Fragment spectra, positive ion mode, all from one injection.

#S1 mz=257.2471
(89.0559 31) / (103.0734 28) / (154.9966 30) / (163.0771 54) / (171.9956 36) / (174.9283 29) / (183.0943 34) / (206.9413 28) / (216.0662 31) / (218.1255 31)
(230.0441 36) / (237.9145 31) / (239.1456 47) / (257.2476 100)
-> Tentative composition C16H33O2+. This scan alone may not settle the call. Much of the strong signal is not assigned to this ion. Retention 95 s.

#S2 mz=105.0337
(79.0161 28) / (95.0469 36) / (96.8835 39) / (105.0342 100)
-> Tentative composition C7H5O+. This scan alone may not settle the call. Much of the strong signal is not assigned to this ion. Retention 97 s.

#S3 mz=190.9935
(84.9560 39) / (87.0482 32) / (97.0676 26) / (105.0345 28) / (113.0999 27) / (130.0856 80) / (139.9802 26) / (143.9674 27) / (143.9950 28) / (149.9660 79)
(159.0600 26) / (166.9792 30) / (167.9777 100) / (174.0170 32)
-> Unassigned. Retention 95 s.

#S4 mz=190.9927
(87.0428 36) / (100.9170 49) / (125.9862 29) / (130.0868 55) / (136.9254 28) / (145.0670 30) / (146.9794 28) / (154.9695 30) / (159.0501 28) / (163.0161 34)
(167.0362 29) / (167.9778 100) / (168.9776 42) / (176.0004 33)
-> No annotation. Retention 106 s.

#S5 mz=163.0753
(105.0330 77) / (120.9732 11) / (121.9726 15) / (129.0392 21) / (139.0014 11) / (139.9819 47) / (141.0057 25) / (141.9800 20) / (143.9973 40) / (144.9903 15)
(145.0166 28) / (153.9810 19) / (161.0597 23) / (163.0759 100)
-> Tentative composition C10H11O2+. Possibly formed in the source. Much of the strong signal is not assigned to this ion. Retention 85 s.

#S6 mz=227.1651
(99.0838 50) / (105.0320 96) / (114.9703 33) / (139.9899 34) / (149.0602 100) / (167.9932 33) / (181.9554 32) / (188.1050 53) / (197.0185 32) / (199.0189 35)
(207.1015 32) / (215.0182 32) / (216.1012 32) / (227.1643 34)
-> Tentative composition C13H23O3+. This scan alone may not settle the call. Much of the strong signal is not assigned to this ion. Retention 78 s.

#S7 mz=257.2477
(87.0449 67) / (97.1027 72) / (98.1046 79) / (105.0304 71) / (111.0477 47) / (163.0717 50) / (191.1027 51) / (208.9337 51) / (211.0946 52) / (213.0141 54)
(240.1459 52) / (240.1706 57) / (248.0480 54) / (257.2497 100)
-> Tentative composition C16H33O2+. Much of the strong signal is not assigned to this ion. Retention 93 s.

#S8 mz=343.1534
(105.0342 24) <C7H5O+> / (139.9923 10) / (163.0757 100) <C10H11O2+> / (163.1030 8) / (164.0797 28) / (200.1706 7) / (221.1634 8) / (229.0862 8) <C14H13O3+> / (236.8393 7) / (239.1321 7)
(261.0910 7) <C18H13O2+> / (261.8884 8) / (275.9425 11) / (283.0971 11) <C17H15O4+>
-> Tentatively Di(propylene glycol) dibenzoate, CC(COCC(C)OC(=O)c1ccccc1)OC(=O)c1ccccc1 (C20H22O5, [M+H]+). Retention 89 s.
Chance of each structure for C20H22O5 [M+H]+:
  Di(propylene glycol) dibenzoate, CC(COCC(C)OC(=O)c1ccccc1)OC(=O)c1ccccc1: 54%
  2-(2-benzoyloxypropoxy)propyl benzoate, CC(COC(=O)c1ccccc1)OCC(C)OC(=O)c1ccccc1: 7%
  3-(3-benzoyloxypropoxy)propyl benzoate, O=C(OCCCOCCCOC(=O)c1ccccc1)c1ccccc1: 5%
  none of these: 34%

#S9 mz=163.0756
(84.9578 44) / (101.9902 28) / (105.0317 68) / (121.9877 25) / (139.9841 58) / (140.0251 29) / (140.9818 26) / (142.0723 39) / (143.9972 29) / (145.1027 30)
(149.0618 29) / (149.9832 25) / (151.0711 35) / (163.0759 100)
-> Tentative composition C10H11O2+. This scan alone may not settle the call. Much of the strong signal is not assigned to this ion. Retention 124 s.

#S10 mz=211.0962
(84.9596 11) / (96.0887 16) / (105.0330 34) <C7H5O+> / (119.0869 12) <C9H11+> / (123.1191 12) / (125.9852 19) / (134.0326 11) / (145.0142 11) / (147.0805 14) <C10H11O+> / (148.0998 13)
(149.0595 100) <C9H9O2+> / (151.0688 13) / (175.1006 14) / (193.1199 11)
-> Tentative composition C11H15O4+. Retention 92 s.
Chance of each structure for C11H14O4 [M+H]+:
  2-(2-Hydroxyethoxy)ethyl benzoate, O=C(OCCOCCO)c1ccccc1: 13%
  none of these: 87%

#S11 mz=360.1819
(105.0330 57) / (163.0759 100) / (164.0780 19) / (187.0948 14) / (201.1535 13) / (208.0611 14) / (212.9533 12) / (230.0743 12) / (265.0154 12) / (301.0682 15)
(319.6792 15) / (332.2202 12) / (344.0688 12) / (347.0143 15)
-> Tentative composition C20H26NO5+. Retention 95 s.

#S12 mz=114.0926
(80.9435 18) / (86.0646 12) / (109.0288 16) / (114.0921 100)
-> Ion formula C6H12NO+; adduct and structure open. This scan alone may not settle the call. Retention 124 s.

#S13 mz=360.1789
(105.0332 22) <C7H5O+> / (113.1337 12) <C8H17+> / (163.0753 100) <C10H11O2+> / (164.0765 14) / (165.0811 11) / (179.0837 10) / (200.8575 9) / (227.0924 11) <C11H15O5+> / (255.2292 12) / (271.1023 10)
(277.0830 12) / (325.1661 12) / (331.2170 12) / (343.2026 10)
-> Likely formula C20H25NO5 ([M+H]+, ion C20H26NO5+). This scan alone may not settle the call. Retention 57 s.

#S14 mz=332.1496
(89.0585 11) / (105.0319 14) / (120.8769 8) / (133.0866 6) / (149.0591 100) <C9H9O2+> / (149.0825 6) <C6H13O4+> / (150.0671 15) / (160.9914 7) / (181.0152 6) / (232.9328 6)
(238.8936 5) / (295.1978 5) / (308.2513 8) / (330.0674 5)
-> Tentative composition C18H22NO5+. Retention 121 s.

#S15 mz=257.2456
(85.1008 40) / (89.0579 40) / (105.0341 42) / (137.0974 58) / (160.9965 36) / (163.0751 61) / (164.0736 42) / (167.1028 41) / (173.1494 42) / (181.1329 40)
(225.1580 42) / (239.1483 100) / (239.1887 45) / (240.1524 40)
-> By mass alone: 85.1008 C6H13+. Retention 56 s.

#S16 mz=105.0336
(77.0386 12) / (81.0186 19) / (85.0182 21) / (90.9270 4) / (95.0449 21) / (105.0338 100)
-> Tentative composition C7H5O+. Retention 58 s.

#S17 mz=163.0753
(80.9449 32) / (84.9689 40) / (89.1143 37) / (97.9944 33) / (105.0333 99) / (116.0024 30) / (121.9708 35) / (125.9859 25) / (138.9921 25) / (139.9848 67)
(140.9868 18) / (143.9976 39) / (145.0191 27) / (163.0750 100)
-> Tentative composition C10H11O2+. Possibly formed in the source. Much of the strong signal is not assigned to this ion. Retention 120 s.

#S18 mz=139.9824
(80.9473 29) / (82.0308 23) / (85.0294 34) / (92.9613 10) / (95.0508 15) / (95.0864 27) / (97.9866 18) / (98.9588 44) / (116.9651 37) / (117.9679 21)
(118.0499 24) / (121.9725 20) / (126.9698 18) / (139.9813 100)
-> Losses from the precursor: H2O to 121.9725. Retention 105 s.

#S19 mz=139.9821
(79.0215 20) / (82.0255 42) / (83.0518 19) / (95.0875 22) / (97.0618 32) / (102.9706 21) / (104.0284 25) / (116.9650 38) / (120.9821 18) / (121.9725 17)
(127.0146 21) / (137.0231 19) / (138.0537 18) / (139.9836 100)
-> Losses from the precursor: H2O to 121.9725. Retention 105 s.

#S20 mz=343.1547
(105.0326 84) <C7H5O+> / (127.1242 8) / (132.9735 9) / (161.8983 9) / (163.0755 100) <C10H11O2+> / (163.1149 13) / (164.0773 21) / (179.0012 7) / (192.0713 10) / (215.0619 9)
(239.0381 8) / (299.0946 7) / (300.2958 8) / (341.2715 11)
-> Tentatively Di(propylene glycol) dibenzoate, CC(COCC(C)OC(=O)c1ccccc1)OC(=O)c1ccccc1 or a related isomer (C20H22O5, [M+H]+). Retention 54 s.
Chance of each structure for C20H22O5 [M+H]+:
  Di(propylene glycol) dibenzoate, CC(COCC(C)OC(=O)c1ccccc1)OC(=O)c1ccccc1: 40%
  2-(2-benzoyloxypropoxy)propyl benzoate, CC(COC(=O)c1ccccc1)OCC(C)OC(=O)c1ccccc1: 22%
  3-(3-benzoyloxypropoxy)propyl benzoate, O=C(OCCCOCCCOC(=O)c1ccccc1)c1ccccc1: 9%
  3-(2-benzoyloxypropoxy)propyl benzoate, CC(COCCCOC(=O)c1ccccc1)OC(=O)c1ccccc1: 3%
  none of these: 26%

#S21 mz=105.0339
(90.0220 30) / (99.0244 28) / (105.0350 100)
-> Ion formula C7H5O+; adduct and structure open. This scan alone may not settle the call. Retention 95 s.

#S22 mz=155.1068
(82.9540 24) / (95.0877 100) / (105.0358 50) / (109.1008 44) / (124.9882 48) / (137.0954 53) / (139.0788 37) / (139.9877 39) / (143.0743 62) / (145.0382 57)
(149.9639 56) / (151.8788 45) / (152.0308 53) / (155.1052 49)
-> Likely formula C9H14O2 ([M+H]+, ion C9H15O2+). Much of the strong signal is not assigned to this ion. Retention 105 s.

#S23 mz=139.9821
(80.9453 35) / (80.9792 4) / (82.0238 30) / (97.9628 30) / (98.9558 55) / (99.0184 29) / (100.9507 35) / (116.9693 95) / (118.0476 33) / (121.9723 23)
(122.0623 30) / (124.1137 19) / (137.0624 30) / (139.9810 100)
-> Losses from the precursor: H2O to 121.9723. Retention 61 s.

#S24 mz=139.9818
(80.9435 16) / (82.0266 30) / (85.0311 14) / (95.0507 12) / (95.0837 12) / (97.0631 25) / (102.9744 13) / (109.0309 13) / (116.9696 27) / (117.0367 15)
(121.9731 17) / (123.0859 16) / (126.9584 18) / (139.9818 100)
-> Likely inorganic or metal-containing ion. This scan alone may not settle the call. Retention 62 s.

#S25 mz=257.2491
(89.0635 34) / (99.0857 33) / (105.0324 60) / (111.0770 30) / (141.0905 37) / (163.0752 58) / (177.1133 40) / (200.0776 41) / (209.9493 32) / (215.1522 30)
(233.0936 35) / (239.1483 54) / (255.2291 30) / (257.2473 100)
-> Tentative composition C16H33O2+. This scan alone may not settle the call. Much of the strong signal is not assigned to this ion. Retention 59 s.

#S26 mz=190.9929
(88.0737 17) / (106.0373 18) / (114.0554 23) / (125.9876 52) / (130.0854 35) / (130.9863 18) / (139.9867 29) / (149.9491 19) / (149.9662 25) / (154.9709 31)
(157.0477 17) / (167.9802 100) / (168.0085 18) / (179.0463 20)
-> Losses from the precursor: 2 H2O to 154.9709. Retention 67 s.

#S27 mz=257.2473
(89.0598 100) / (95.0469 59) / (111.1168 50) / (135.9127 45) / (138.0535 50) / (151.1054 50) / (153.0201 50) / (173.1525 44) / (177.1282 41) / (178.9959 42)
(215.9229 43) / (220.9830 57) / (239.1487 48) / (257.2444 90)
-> By mass alone: 111.1168 C8H15+, 89.0598 C4H9O2+. Retention 59 s.

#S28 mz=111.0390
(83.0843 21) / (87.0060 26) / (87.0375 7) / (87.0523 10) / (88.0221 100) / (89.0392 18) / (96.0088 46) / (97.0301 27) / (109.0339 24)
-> Unknown. Retention 99 s.

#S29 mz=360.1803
(105.0341 42) <C7H5O+> / (152.0747 7) / (163.0763 100) <C10H11O2+> / (164.0793 27) / (197.9712 9) / (249.1954 7) / (250.0875 7) / (256.0334 7) / (264.0128 8) / (268.9265 8)
(274.0927 8) / (288.9156 7) / (289.2164 8) / (343.1473 7)
-> Tentative composition C20H26NO5+. Retention 56 s.

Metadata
Sample origin: Homo sapiens
Acquired on: maXis (Bruker Daltonics maXis series)
Preparation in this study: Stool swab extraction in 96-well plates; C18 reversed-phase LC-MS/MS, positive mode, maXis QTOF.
Material: human stool
Data set: High/Low Biomass Swab/Extraction Study - C18-LC-MS/MS - Positive polarity
Tags: HighBiomass, LowBiomass
Repository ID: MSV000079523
